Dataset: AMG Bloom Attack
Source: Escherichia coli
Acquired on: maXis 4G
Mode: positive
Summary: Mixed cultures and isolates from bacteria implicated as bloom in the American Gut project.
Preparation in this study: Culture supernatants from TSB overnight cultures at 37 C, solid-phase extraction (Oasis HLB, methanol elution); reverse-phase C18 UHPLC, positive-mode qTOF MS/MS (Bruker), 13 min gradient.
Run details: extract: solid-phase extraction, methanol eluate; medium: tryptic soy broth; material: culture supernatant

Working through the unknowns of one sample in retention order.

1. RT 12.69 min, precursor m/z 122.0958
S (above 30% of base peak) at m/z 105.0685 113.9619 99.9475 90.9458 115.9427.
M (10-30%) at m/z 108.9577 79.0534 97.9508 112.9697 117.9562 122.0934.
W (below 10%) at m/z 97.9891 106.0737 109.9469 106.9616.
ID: Ion formula C8H12N+; adduct and structure open. Much of the strong signal is not assigned to this ion.

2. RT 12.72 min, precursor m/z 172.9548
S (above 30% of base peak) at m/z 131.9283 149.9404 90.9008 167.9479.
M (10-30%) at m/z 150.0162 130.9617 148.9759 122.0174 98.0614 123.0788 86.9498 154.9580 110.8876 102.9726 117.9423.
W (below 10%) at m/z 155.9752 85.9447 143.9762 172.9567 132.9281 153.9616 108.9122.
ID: Likely inorganic or metal-containing ion. This scan alone may not settle the call.

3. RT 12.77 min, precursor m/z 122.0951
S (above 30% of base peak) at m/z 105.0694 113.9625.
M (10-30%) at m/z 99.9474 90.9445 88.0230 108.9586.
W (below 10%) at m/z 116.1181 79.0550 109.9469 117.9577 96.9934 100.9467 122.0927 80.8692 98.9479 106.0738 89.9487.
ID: Ion formula C8H12N+; adduct and structure open. Much of the strong signal is not assigned to this ion.

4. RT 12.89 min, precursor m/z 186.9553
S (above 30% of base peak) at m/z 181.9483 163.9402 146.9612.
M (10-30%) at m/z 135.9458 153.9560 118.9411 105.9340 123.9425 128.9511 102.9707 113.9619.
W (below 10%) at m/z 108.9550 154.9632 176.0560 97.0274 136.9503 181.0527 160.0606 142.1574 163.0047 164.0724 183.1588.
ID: Likely inorganic or metal-containing ion. This scan alone may not settle the call.

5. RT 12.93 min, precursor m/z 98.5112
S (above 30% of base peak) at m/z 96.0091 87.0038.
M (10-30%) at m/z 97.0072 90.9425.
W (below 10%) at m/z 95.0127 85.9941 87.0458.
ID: No confident match or formula.

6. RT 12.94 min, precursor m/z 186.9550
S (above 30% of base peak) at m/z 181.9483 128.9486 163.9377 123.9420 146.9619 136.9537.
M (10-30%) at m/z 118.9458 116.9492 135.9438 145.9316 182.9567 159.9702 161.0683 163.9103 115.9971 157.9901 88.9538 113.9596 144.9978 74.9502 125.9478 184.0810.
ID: Likely inorganic or metal-containing ion. This scan alone may not settle the call.
